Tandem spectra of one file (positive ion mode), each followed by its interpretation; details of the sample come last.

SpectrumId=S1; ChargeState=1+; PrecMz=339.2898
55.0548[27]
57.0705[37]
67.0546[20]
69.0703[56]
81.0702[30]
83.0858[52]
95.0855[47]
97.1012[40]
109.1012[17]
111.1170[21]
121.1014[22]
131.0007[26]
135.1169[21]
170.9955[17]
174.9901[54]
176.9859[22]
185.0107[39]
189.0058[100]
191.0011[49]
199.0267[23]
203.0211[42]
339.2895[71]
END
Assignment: The ion is C21H39O3+. RT = 500 s

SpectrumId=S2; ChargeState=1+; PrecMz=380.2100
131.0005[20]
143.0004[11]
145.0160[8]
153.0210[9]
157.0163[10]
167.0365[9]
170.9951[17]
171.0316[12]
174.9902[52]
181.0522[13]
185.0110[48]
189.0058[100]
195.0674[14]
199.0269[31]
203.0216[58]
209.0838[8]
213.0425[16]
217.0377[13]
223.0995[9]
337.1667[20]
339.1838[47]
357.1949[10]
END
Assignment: Likely metal adduct ion. Estimated probability 0.87. RT = 501 s

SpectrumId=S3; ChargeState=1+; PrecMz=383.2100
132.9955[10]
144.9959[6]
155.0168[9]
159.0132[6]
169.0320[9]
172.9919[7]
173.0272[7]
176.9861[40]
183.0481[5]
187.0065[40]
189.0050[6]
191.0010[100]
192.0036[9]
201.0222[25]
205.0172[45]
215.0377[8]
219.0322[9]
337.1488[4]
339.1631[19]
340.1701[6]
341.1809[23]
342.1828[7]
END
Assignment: Formula candidates: C17H35O7S+ (score 0.58, explains 65%). The first would be C17H34O7S as [M+H]+. Assuming C17H35O7S+: peaks explained: 205.0172 C7H9O5S+, 201.0222 C8H9O4S+, 191.0010 C6H7O5S+, 187.0065 C7H7O4S+, 183.0481 C9H11O2S+, 176.9861 C5H5O5S+, 173.0272 C7H9O3S+, 169.0320 C8H9O2S+, 155.0168 C7H7O2S+, 144.9959 C5H5O3S+, 132.9955 C4H5O3S+. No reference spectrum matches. RT = 501 s

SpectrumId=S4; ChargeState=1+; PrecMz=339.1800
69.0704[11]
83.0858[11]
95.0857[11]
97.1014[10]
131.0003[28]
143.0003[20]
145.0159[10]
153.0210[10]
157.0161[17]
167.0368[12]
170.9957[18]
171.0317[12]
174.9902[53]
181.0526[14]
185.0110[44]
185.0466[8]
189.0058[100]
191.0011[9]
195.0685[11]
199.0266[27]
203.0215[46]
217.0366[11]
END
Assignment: Likely metal adduct ion. Estimated probability 0.66. RT = 502 s

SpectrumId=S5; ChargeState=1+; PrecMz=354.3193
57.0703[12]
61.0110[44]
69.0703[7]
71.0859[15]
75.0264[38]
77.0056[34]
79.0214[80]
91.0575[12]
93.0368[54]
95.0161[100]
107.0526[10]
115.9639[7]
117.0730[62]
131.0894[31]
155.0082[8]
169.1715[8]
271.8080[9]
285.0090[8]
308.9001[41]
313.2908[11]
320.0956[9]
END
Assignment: Small ions: 71.0859 C5H11+, 69.0703 C5H9+, 57.0703 C4H9+. No confident formula. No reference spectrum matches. RT = 503 s

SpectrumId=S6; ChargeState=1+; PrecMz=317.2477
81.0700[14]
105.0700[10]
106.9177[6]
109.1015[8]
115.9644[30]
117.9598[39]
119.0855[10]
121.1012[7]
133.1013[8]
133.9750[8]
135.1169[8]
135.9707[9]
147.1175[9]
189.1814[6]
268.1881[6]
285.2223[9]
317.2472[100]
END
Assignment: Tentative composition C21H33O2+. RT = 504 s

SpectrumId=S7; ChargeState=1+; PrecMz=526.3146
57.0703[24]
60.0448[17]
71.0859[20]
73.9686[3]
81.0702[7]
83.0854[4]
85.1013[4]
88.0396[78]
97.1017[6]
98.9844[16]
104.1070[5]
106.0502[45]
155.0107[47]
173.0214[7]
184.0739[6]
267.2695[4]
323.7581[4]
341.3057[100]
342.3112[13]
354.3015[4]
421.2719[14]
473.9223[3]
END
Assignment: A weak lead: LPS 18:0, C24H48NO9P, [M+H]+. Estimated probability 0.68. RT = 506 s.
Peaks:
- 421.2719 = C21H42O6P+
- 341.3057 = C21H41O3+
- 184.0739 = C5H15NO4P+
- 173.0214 = C3H10O6P+
- 155.0107 = C3H8O5P+
- 106.0502 = C3H8NO3+
- 104.1070 = C5H14NO+
- 98.9844 = H4O4P+
- 97.1017 = C7H13+
- 88.0396 = C3H6NO2+
- 85.1013 = C6H13+
- 81.0702 = C6H9+
- 71.0859 = C5H11+
- 60.0448 = C2H6NO+
- 57.0703 = C4H9+

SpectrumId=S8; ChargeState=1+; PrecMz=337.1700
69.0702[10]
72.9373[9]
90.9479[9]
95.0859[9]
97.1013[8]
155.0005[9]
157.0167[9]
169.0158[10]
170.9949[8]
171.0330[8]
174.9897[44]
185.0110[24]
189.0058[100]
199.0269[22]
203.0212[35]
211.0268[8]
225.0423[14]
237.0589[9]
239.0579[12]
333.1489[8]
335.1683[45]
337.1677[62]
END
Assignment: Small ions: 97.1013 C7H13+, 95.0859 C7H11+, 69.0702 C5H9+. No confident formula. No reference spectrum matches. RT = 507 s

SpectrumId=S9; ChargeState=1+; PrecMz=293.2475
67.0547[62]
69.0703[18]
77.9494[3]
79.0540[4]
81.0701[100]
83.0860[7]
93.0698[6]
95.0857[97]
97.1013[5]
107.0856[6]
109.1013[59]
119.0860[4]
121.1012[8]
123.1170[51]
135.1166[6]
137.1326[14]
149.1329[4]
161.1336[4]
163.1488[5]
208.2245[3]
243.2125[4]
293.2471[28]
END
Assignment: A weak lead: FA 18:3 methyl ester, C19H32O2, [M+H]+. Estimated probability 0.54. RT = 509 s.
Peaks:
- 293.2471 = precursor
- 163.1488 = C12H19+
- 149.1329 = C11H17+
- 137.1326 = C10H17+
- 135.1166 = C10H15+
- 123.1170 = C9H15+
- 121.1012 = C9H13+
- 119.0860 = C9H11+
- 109.1013 = C8H13+
- 107.0856 = C8H11+
- 97.1013 = C7H13+
- 95.0857 = C7H11+
- 93.0698 = C7H9+
- 83.0860 = C6H11+
- 81.0701 = C6H9+
- 79.0540 = C6H7+
- 69.0703 = C5H9+
- 67.0547 = C5H7+

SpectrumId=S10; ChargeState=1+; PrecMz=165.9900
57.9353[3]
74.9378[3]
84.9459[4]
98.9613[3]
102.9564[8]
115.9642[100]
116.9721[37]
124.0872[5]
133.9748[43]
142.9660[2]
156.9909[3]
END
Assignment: Likely inorganic or metal-containing ion. Estimated probability 0.80. RT = 515 s

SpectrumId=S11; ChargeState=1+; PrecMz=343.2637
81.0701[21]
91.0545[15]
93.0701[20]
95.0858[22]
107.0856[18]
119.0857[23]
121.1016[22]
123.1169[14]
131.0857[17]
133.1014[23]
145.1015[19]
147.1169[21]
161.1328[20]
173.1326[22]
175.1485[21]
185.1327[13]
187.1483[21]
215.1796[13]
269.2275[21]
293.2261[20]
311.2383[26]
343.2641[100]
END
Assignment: A weak lead: FA 22:6 methyl ester, C23H34O2, [M+H]+. Estimated probability 0.50. RT = 516 s.
Peaks:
- 343.2641 = precursor
- 311.2383 = C22H31O+
- 293.2261 = C22H29+
- 269.2275 = C20H29+
- 215.1796 = C16H23+
- 187.1483 = C14H19+
- 185.1327 = C14H17+
- 175.1485 = C13H19+
- 173.1326 = C13H17+
- 161.1328 = C12H17+
- 147.1169 = C11H15+
- 145.1015 = C11H13+
- 133.1014 = C10H13+
- 131.0857 = C10H11+
- 123.1169 = C9H15+
- 121.1016 = C9H13+
- 119.0857 = C9H11+
- 107.0856 = C8H11+
- 95.0858 = C7H11+
- 93.0701 = C7H9+
- 91.0545 = C7H7+
- 81.0701 = C6H9+

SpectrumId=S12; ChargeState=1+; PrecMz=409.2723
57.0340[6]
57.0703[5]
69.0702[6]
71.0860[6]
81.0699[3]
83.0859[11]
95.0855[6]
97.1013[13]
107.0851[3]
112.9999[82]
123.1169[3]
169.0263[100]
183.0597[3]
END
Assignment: Likely formula C20H41O6P ([M+H]+, ion C20H42O6P+). Estimated probability 0.90. RT = 522 s.
Possible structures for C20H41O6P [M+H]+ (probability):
- 0.19 CCCCCCCCCCCCCCCC1OCC(COP(=O)(O)OC)O1 (in silico)
- 0.81 none of these
Peaks:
- 169.0263 = C4H10O5P+
- 112.9999 = CH6O4P+
- 97.1013 = C7H13+
- 95.0855 = C7H11+
- 83.0859 = C6H11+
- 71.0860 = C5H11+
- 69.0702 = C5H9+
- 57.0703 = C4H9+
- 57.0340 = C3H5O+

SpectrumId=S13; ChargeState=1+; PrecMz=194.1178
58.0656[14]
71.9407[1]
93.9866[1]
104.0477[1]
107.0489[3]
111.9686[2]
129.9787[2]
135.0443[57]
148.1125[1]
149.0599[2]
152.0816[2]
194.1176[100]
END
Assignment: [M]+ of C11H16NO2; best candidate, uncertain: (4-carboxyphenyl)methyl-trimethylazanium, C[N+](C)(C)Cc1ccc(C(=O)O)cc1. Estimated probability 0.58. RT = 524 s.
Possible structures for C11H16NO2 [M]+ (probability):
- 0.58 (4-carboxyphenyl)methyl-trimethylazanium, C[N+](C)(C)Cc1ccc(C(=O)O)cc1
- 0.06 (3-carboxyphenyl)methyl-trimethylazanium, C[N+](C)(C)Cc1cccc(C(=O)O)c1
- 0.36 none of these
Peaks:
- 194.1176 = precursor
- 135.0443 = C8H7O2+
- 107.0489 = C7H7O+
- 58.0656 = C3H8N+

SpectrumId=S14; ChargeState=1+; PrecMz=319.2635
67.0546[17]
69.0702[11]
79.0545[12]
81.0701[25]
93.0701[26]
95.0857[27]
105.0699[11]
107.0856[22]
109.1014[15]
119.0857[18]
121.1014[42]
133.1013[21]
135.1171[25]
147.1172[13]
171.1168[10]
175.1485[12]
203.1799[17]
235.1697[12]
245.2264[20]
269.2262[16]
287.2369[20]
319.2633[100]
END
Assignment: A weak lead: FA 20:3;O methyl ester, C21H36O3, [M+H-H2O]+. Estimated probability 0.74. RT = 524 s.
Peaks:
- 319.2633 = precursor
- 287.2369 = C20H31O+
- 269.2262 = C20H29+
- 245.2264 = C18H29+
- 235.1697 = C15H23O2+
- 203.1799 = C15H23+
- 175.1485 = C13H19+
- 171.1168 = C13H15+
- 147.1172 = C11H15+
- 135.1171 = C10H15+
- 133.1013 = C10H13+
- 121.1014 = C9H13+
- 119.0857 = C9H11+
- 109.1014 = C8H13+
- 107.0856 = C8H11+
- 105.0699 = C8H9+
- 95.0857 = C7H11+
- 93.0701 = C7H9+
- 81.0701 = C6H9+
- 79.0545 = C6H7+
- 69.0702 = C5H9+
- 67.0546 = C5H7+

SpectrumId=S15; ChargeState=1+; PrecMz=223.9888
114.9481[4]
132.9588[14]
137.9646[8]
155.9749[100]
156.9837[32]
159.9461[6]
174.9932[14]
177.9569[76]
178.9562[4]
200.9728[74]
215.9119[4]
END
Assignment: Likely inorganic or metal-containing ion. Estimated probability 0.80. RT = 525 s

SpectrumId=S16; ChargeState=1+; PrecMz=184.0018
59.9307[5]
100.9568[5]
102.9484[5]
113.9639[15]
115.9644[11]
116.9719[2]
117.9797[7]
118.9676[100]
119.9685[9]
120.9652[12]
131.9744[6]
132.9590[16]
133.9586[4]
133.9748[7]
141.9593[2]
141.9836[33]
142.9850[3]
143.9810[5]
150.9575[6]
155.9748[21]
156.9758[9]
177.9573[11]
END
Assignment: Likely inorganic or metal-containing ion. Estimated probability 0.80. RT = 528 s

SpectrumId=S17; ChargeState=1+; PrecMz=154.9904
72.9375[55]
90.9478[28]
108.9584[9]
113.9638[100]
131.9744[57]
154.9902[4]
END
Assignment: Likely inorganic or metal-containing ion. Estimated probability 0.80. RT = 530 s

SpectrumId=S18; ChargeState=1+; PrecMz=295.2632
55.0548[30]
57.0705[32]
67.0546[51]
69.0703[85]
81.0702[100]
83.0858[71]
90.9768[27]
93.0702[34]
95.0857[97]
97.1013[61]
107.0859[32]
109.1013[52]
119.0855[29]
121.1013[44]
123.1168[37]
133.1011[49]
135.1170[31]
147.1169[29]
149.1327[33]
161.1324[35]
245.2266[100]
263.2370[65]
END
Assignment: A weak lead: FA 18:1;O methyl ester, C19H36O3, [M+H-H2O]+. Estimated probability 0.66. RT = 531 s.
Peaks:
- 263.2370 = C18H31O+
- 245.2266 = C18H29+
- 161.1324 = C12H17+
- 149.1327 = C11H17+
- 147.1169 = C11H15+
- 135.1170 = C10H15+
- 133.1011 = C10H13+
- 123.1168 = C9H15+
- 121.1013 = C9H13+
- 119.0855 = C9H11+
- 109.1013 = C8H13+
- 107.0859 = C8H11+
- 97.1013 = C7H13+
- 95.0857 = C7H11+
- 93.0702 = C7H9+
- 83.0858 = C6H11+
- 81.0702 = C6H9+
- 69.0703 = C5H9+
- 67.0546 = C5H7+
- 57.0705 = C4H9+
- 55.0548 = C4H7+

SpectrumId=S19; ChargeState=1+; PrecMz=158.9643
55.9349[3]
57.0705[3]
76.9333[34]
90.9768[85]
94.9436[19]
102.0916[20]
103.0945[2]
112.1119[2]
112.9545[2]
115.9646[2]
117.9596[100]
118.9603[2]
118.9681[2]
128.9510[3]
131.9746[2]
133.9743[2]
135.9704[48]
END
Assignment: Likely inorganic or metal-containing ion. Estimated probability 0.80. RT = 542 s

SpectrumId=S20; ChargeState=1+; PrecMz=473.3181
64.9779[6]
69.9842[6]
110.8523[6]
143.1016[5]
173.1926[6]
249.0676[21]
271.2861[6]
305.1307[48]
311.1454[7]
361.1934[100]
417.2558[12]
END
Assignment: Likely formula C29H45O3P ([M+H]+, ion C29H46O3P+). Estimated probability 0.90. RT = 543 s.
Possible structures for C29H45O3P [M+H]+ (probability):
- 0.25 CC(C)(C)c1ccc(OP(C)(=O)Oc2ccc(C(C)(C)C)cc2C(C)(C)C)c(C(C)(C)C)c1
- 0.14 bis(2,4-ditert-butylphenyl) methyl phosphite, COP(Oc1ccc(C(C)(C)C)cc1C(C)(C)C)Oc1ccc(C(C)(C)C)cc1C(C)(C)C
- 0.11 Cc1cc(C(C)(C)C)c(OP(O)Oc2ccc(C(C)(C)C)cc2C(C)(C)C)c(C(C)(C)C)c1
- 0.50 none of these
Peaks:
- 417.2558 = C25H38O3P+
- 361.1934 = C21H30O3P+
- 305.1307 = C17H22O3P+
- 249.0676 = C13H14O3P+

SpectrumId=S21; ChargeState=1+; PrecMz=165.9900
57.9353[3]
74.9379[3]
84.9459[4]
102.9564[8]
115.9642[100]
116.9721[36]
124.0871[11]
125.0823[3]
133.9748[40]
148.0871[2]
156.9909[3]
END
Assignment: Likely inorganic or metal-containing ion. Estimated probability 0.80. RT = 545 s

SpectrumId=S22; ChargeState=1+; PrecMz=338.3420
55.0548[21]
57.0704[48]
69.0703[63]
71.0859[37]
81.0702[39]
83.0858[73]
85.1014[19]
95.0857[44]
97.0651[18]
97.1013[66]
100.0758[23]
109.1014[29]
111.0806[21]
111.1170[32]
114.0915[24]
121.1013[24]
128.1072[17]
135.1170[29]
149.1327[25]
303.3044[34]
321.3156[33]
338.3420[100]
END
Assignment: Likely formula C22H43NO ([M+H]+, ion C22H44NO+). Estimated probability 0.95. RT = 550 s.
Peaks:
- 338.3420 = precursor
- 321.3156 = C22H41O+
- 303.3044 = C22H39+
- 149.1327 = C11H17+
- 135.1170 = C10H15+
- 128.1072 = C7H14NO+
- 121.1013 = C9H13+
- 114.0915 = C6H12NO+
- 111.1170 = C8H15+
- 111.0806 = C7H11O+
- 109.1014 = C8H13+
- 100.0758 = C5H10NO+
- 97.1013 = C7H13+
- 97.0651 = C6H9O+
- 95.0857 = C7H11+
- 85.1014 = C6H13+
- 83.0858 = C6H11+
- 81.0702 = C6H9+
- 71.0859 = C5H11+
- 69.0703 = C5H9+
- 57.0704 = C4H9+
- 55.0548 = C4H7+

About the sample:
Organism: Mus musculus
Acquired on: Q Exactive
Method: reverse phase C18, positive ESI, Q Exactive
Extract: methanol-water (1:1)
Material: colon
Project: ABX 3D Mouse Plates 1-16
MassIVE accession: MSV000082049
